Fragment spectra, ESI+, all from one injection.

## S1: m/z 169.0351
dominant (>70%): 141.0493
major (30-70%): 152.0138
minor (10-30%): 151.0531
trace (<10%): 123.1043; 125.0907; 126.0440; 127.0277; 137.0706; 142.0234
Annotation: Best ion formula, uncertain: C5H5N4O3+. This scan alone may not settle the call. Much of the strong signal is not assigned to this ion. Elutes at 3.8 min.

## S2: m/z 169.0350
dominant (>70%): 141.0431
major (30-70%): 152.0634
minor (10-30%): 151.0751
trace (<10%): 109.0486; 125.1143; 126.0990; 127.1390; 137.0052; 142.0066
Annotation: Best ion formula, uncertain: C5H5N4O3+. This scan alone may not settle the call. Elutes at 3.8 min.

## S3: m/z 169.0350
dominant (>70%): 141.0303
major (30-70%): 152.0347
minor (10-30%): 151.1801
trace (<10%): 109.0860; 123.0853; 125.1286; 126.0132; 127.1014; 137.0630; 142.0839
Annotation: Best ion formula, uncertain: C5H5N4O3+. This scan alone may not settle the call. Elutes at 3.8 min.

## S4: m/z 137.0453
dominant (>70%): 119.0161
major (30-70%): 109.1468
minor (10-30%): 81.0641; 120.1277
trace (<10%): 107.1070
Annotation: Best ion formula, uncertain: C5H5N4O+. This scan alone may not settle the call. Much of the strong signal is not assigned to this ion. Elutes at 3.9 min.

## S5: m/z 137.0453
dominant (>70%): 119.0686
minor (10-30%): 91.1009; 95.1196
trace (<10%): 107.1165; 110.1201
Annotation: Best ion formula, uncertain: C5H5N4O+. This scan alone may not settle the call. Much of the strong signal is not assigned to this ion. Elutes at 3.9 min.

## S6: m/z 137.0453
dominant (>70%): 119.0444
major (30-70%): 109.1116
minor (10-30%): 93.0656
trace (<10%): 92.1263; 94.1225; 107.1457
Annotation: Best ion formula, uncertain: C5H5N4O+. This scan alone may not settle the call. Much of the strong signal is not assigned to this ion. Elutes at 3.9 min.

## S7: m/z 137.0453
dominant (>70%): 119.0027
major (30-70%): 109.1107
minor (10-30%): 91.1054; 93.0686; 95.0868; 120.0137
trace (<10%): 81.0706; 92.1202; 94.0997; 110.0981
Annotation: Best ion formula, uncertain: C5H5N4O+. This scan alone may not settle the call. Much of the strong signal is not assigned to this ion. Elutes at 3.9 min.

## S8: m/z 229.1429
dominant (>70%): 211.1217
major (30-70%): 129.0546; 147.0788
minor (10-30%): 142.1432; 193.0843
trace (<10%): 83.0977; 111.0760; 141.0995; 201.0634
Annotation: Best ion formula, uncertain: C12H21O4+. This scan alone may not settle the call. Much of the strong signal is not assigned to this ion. Elutes at 4.6 min.

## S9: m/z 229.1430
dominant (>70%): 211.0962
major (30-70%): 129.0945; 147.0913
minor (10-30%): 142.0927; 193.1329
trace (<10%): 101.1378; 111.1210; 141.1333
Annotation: Best ion formula, uncertain: C12H21O4+. This scan alone may not settle the call. Much of the strong signal is not assigned to this ion. Elutes at 4.6 min.

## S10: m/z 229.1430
dominant (>70%): 211.1308 [C12H19O3+ loss of H2O]
major (30-70%): 129.0538 [C6H9O3+ loss of C6H12O]; 147.0481
minor (10-30%): 142.1122; 193.1556
trace (<10%): 70.0288; 83.0969; 141.1118; 183.0859; 211.9012
Annotation: Best ion formula, uncertain: C12H21O4+. This scan alone may not settle the call. Elutes at 4.6 min.

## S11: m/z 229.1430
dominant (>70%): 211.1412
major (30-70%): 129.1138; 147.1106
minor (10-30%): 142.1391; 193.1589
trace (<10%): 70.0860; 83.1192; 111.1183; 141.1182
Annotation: Best ion formula, uncertain: C12H21O4+. This scan alone may not settle the call. Much of the strong signal is not assigned to this ion. Elutes at 4.6 min.

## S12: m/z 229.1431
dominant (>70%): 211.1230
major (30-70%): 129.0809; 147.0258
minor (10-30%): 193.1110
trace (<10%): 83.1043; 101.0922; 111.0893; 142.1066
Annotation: The ion is C12H21O4+. This scan alone may not settle the call. Much of the strong signal is not assigned to this ion. Elutes at 4.6 min.

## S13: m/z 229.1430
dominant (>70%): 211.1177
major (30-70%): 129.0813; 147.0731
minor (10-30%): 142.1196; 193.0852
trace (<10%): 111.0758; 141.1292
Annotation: The ion is C12H21O4+. This scan alone may not settle the call. Much of the strong signal is not assigned to this ion. Elutes at 4.7 min.

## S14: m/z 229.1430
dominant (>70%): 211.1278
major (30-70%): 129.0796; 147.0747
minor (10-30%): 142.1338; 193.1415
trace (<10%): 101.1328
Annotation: Best ion formula, uncertain: C12H21O4+. This scan alone may not settle the call. Much of the strong signal is not assigned to this ion. Elutes at 4.7 min.

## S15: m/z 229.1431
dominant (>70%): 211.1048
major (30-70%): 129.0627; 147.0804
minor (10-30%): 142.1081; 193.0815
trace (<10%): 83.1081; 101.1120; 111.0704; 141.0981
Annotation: Best ion formula, uncertain: C12H21O4+. This scan alone may not settle the call. Much of the strong signal is not assigned to this ion. Elutes at 4.7 min.

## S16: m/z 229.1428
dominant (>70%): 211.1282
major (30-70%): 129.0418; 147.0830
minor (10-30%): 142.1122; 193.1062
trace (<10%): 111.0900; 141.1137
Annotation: Best ion formula, uncertain: C12H21O4+. This scan alone may not settle the call. Much of the strong signal is not assigned to this ion. Elutes at 4.7 min.

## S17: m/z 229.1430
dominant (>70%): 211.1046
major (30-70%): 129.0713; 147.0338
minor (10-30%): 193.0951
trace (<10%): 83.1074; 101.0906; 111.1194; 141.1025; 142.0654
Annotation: The ion is C12H21O4+. This scan alone may not settle the call. Much of the strong signal is not assigned to this ion. Elutes at 4.7 min.

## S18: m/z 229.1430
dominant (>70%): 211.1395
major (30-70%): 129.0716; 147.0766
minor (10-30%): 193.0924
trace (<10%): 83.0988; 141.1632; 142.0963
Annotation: Best ion formula, uncertain: C12H21O4+. This scan alone may not settle the call. Much of the strong signal is not assigned to this ion. Elutes at 4.8 min.

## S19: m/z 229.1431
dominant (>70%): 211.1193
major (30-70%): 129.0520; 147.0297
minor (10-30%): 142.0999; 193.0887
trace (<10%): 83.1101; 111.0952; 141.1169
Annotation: Best ion formula, uncertain: C12H21O4+. This scan alone may not settle the call. Much of the strong signal is not assigned to this ion. Elutes at 4.8 min.

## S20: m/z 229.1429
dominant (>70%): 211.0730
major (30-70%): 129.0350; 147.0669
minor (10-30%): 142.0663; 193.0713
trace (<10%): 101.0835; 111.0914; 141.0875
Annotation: Best ion formula, uncertain: C12H21O4+. This scan alone may not settle the call. Much of the strong signal is not assigned to this ion. Elutes at 4.8 min.

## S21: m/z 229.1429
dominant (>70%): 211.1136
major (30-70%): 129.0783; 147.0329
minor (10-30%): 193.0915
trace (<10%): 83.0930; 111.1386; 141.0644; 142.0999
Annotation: Best ion formula, uncertain: C12H21O4+. This scan alone may not settle the call. Much of the strong signal is not assigned to this ion. Elutes at 4.8 min.

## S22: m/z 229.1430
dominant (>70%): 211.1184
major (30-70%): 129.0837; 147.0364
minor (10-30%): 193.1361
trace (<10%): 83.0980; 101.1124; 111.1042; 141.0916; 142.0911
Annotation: Best ion formula, uncertain: C12H21O4+. This scan alone may not settle the call. Much of the strong signal is not assigned to this ion. Elutes at 4.8 min.

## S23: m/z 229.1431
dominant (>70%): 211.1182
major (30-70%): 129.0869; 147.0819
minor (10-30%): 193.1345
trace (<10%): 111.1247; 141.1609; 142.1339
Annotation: Best ion formula, uncertain: C12H21O4+. This scan alone may not settle the call. Much of the strong signal is not assigned to this ion. Elutes at 4.8 min.

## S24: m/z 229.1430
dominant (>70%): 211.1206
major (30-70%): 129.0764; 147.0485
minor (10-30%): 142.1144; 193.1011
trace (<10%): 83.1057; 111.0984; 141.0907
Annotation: The ion is C12H21O4+. This scan alone may not settle the call. Much of the strong signal is not assigned to this ion. Elutes at 4.9 min.

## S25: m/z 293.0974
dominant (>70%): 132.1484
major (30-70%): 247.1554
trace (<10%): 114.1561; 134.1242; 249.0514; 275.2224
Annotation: Best ion formula, uncertain: C10H17N2O8+. This ion alone may not settle the call. Much of the strong signal is not assigned to this ion. Elutes at 4.9 min.

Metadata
Species: Homo sapiens
Acquired on: LTQ Orbitrap Velos (Thermo Scientific)
Study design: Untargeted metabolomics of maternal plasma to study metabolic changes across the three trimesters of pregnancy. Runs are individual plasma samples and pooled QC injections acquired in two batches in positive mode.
Preparation in this study: Plasma extraction, reverse phase LC-MS on LTQ Orbitrap Velos, positive electrospray ionization, two analytical batches with pooled QC injections.
Run details: material: maternal plasma
Dataset: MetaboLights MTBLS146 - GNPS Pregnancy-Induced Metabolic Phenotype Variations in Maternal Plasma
